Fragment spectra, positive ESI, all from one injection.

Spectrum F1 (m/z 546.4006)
85.102 89 C6H13+
89.060 333
121.065 427 C8H9O+
133.086 779
134.089 71
147.080 163 C10H11O+
149.095 73 C10H13O+
165.091 436 C10H13O2+
177.112 294
209.118 187 C12H17O3+
247.206 969 C17H27O+
248.209 197
273.219 61 C19H29O+
291.232 999 C19H31O2+
292.236 183
315.181 70 C16H27O6+
335.259 76
403.233 351 C20H35O8+
404.235 85
529.373 286 C29H53O8+ (loss of NH3)
530.377 97
546.401 81 C29H56NO8+ precursor
Annotation: [M+NH4]+ of C29H52O8; a weak lead is CCCCCCCCCc1ccc(OCCOCCOCCOCCOCCOCCOCCO)cc1 or something close to it. Class: Benzene and substituted derivatives. Observed at 7.7 min.
Chance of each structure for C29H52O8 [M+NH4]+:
0.22 CCCCCCCCCc1ccc(OCCOCCOCCOCCOCCOCCOCCO)cc1
0.18 CCCCCCC(C)(C)c1ccc(OCCOCCOCCOCCOCCOCCOCCO)cc1
0.60 other

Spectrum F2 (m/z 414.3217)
85.101 79 C6H13+
89.062 152
93.070 51 C7H9+
121.065 999 C8H9O+
122.068 91
133.085 181
135.080 63 C9H11O+
147.080 147 C10H11O+
149.093 43
163.110 36
165.091 421 C10H13O2+
166.092 49
183.104 50
209.118 85 C12H17O3+
227.130 68
240.137 34
247.206 287
248.209 45
271.154 415 C14H23O5+
272.158 51
291.231 120
293.133 61
Annotation: Likely formula C23H40O5 ([M+NH4]+, ion C23H44NO5+). Observed at 7.7 min.
Chance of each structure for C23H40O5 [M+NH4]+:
0.30 CCCCCCC(C)(C)c1ccc(OCCOCCOCCOCCO)cc1
0.70 other

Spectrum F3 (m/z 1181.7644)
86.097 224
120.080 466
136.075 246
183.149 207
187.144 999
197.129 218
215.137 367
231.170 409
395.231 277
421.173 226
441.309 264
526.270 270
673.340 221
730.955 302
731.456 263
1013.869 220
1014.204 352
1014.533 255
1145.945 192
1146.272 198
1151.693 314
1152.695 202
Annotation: By mass alone: 120.080 C8H10N+, 86.097 C5H12N+. Commonly read as 120.080 (phenylalanine immonium), 86.097 (leucine or isoleucine immonium), though other structures fit. Observed at 5.6 min.

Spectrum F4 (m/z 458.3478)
85.101 75 C6H13+
89.060 284
121.065 999 C8H9O+
122.068 112
133.086 400
135.081 76 C9H11O+
147.080 193 C10H11O+
149.097 92
156.075 103
165.091 622 C10H13O2+
177.111 101
186.088 85
209.117 205 C12H17O3+
247.205 757 C17H27O+
248.208 154
271.153 76 C14H23O5+
291.232 359
292.236 90
315.180 622 C16H27O6+
316.186 104
337.163 156
377.195 79
Annotation: [M+NH4]+ of C25H44O6; a weak lead is CCCCCCC(C)(C)c1ccc(OCCOCCOCCOCCOCCO)cc1 or something close to it. Class: Benzene and substituted derivatives. Observed at 7.7 min.
Chance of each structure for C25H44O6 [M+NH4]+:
0.43 CCCCCCC(C)(C)c1ccc(OCCOCCOCCOCCOCCO)cc1
0.11 CCCCCCCCCc1ccc(OCCOCCOCCOCCOCCO)cc1
0.04 CCCCCC(C)(CC)c1ccc(OCCOCCOCCOCCOCCO)cc1
0.04 CCC(C)CCC(CC)c1ccc(OCCOCCOCCOCCOCCO)cc1
0.38 other

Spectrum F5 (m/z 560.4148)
89.059 564
121.065 271 C8H9O+
133.088 448
165.092 430 C10H13O2+
177.111 271
209.123 195
261.222 907 C18H29O+
262.221 181
305.250 999
349.277 177
403.235 273
543.394 184
544.391 222
Annotation: Ion formula C30H58NO8+; adduct and structure open. Observed at 8.0 min.

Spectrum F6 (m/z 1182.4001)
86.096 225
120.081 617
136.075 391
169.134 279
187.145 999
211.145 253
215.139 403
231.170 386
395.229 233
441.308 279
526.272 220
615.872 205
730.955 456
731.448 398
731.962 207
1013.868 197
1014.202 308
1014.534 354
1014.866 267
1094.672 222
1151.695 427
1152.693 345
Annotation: By mass alone: 169.134 C9H17N2O+, 120.081 C8H10N+, 86.096 C5H12N+. Commonly read as 120.081 (phenylalanine immonium), 86.096 (leucine or isoleucine immonium), though other structures fit. Observed at 5.7 min.

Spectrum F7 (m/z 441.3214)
71.087 92
85.101 47 C6H13+
89.060 240
93.070 109 C7H9+
119.052 80
121.064 999 C8H9O+
122.068 136
133.085 237
135.079 115
147.082 169
149.097 112
163.112 51 C11H15O+
165.091 357 C10H13O2+
166.094 61
177.114 76
209.116 140 C12H17O3+
227.128 57 C12H19O4+
247.206 673 C17H27O+
248.209 112
291.230 183 C19H31O2+
292.238 48
315.179 71 C16H27O6+
Annotation: [M+H]+ of C25H44O6; a weak lead is CCCCCCCCCc1ccc(OCCOCCOCCOCCOCCO)cc1 or something close to it. Class: Phenol ethers. Observed at 7.7 min.
Chance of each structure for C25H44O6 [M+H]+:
0.21 CCCCCCCCCc1ccc(OCCOCCOCCOCCOCCO)cc1
0.09 CCCCCCC(C)(C)c1ccc(OCCOCCOCCOCCOCCO)cc1
0.04 CCC(C)CCC(CC)c1ccc(OCCOCCOCCOCCOCCO)cc1
0.66 other

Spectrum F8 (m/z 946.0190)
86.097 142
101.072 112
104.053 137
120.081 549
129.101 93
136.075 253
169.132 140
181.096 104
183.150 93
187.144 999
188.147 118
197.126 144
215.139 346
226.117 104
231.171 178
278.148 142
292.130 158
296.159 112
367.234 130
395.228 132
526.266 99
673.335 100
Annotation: By mass alone: 120.081 C8H10N+, 86.097 C5H12N+. Commonly read as 120.081 (phenylalanine immonium), though other structures fit. Observed at 5.6 min.

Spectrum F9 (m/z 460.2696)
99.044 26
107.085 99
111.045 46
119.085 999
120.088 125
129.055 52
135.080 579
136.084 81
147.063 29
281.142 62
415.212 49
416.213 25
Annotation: By mass alone: 129.055 C6H9O3+, 119.085 C9H11+, 107.085 C8H11+. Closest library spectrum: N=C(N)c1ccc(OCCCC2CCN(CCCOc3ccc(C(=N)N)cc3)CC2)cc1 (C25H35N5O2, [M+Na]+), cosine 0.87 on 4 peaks; too weak to name it. Observed at 6.3 min.

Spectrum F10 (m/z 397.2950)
71.086 40 C5H11+
85.101 56 C6H13+
89.059 119
91.054 63 C7H7+
93.069 72 C7H9+
103.053 39
105.045 45
119.087 39
121.064 999 C8H9O+
122.067 82
133.085 63
135.080 77 C9H11O+
147.081 136 C10H11O+
149.096 43 C10H13O+
163.113 57
165.091 287 C10H13O2+
209.115 62
247.205 273 C17H27O+
248.209 61
271.155 57 C14H23O5+
291.232 57 C19H31O2+
339.224 45
Annotation: [M+H]+ of C23H40O5; a weak lead is nonoxynol 4, CCCCCCCCCc1ccc(OCCOCCOCCOCCO)cc1 or something close to it. Observed at 7.7 min.
Chance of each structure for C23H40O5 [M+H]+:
0.25 CCCCCCC(C)(C)c1ccc(OCCOCCOCCOCCO)cc1
0.19 nonoxynol 4, CCCCCCCCCc1ccc(OCCOCCOCCOCCO)cc1
0.56 other

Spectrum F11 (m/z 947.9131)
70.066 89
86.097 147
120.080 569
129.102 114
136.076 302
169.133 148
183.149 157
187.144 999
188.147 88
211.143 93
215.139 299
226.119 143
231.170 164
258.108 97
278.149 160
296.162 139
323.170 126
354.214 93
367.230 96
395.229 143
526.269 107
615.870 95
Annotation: By mass alone: 136.076 C8H10NO+, 120.080 C8H10N+, 86.097 C5H12N+, 70.066 C4H8N+. Commonly read as 136.076 (tyrosine immonium), 120.080 (phenylalanine immonium), though other structures fit. Observed at 5.6 min.

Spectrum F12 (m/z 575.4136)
121.065 59 C8H9O+
133.081 52
291.232 74 C19H31O2+
575.415 999 C29H60NaO9+ precursor
Annotation: Likely formula C29H60O9 ([M+Na]+, ion C29H60NaO9+). Class: Organooxygen compounds. Another ion of the same compound would help confirm this. Observed at 8.2 min.

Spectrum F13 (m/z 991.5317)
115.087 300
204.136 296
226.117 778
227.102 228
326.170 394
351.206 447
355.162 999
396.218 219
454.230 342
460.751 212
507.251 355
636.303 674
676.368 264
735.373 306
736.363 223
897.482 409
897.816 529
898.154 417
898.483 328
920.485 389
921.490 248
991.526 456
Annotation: By mass alone: 115.087 C5H11N2O+. Observed at 5.7 min.

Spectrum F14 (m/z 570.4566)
89.060 447 C4H9O2+
107.071 102 C4H11O3+
133.085 999
177.111 358 C8H17O4+
371.229 571 C16H35O9+
372.236 114
Annotation: Likely formula C29H60O9 ([M+NH4]+, ion C29H64NO9+). Class: Organooxygen compounds. Observed at 8.1 min.
Chance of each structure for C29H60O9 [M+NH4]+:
0.26 CCCCCCCCCCCC(C)OCCOCCOCCOCCOCCOCCOCCOCCO
0.14 CCCCCCCCCCCCCOCCOCCOCCOCCOCCOCCOCCOCCO
0.04 CCCCCCCCCCC(CC)OCCOCCOCCOCCOCCOCCOCCOCCO (in silico)
0.03 CCCCCCC(CCCCCC)OCCOCCOCCOCCOCCOCCOCCOCCO (in silico)
0.53 other

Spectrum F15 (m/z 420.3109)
120.081 999 C8H10N+
121.082 83
166.085 625 C9H12NO2+
167.091 71
Annotation: Likely formula C25H41NO4 ([M+H]+, ion C25H42NO4+). Class: Carboxylic acids and derivatives. Observed at 7.2 min.
Chance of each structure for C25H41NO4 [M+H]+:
0.09 CCCCCCCC(O)CCCCCCCC(=O)NC(Cc1ccccc1)C(=O)O (in silico)
0.08 O=C(CCCCCCCCCCCCCCCO)NC(Cc1ccccc1)C(=O)O (in silico)
0.04 CC(O)CCCCCCCCCCCCCC(=O)NC(Cc1ccccc1)C(=O)O (in silico)
0.79 other

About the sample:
Source given for the study: food fermentation metagenome
MS platform: maXis
Preparation in this study: Standard ethanol extraction; C18 reversed-phase UHPLC on a Bruker maXis Impact, positive polarity LC-MS/MS.
Sample: food category: Cheese_cow_hard; material: cheddar cheese; extract: ethanol; method: C18 RP-UHPLC, positive, maXis Impact
Dataset: GFOP - Food - Plate7 cheese
Repository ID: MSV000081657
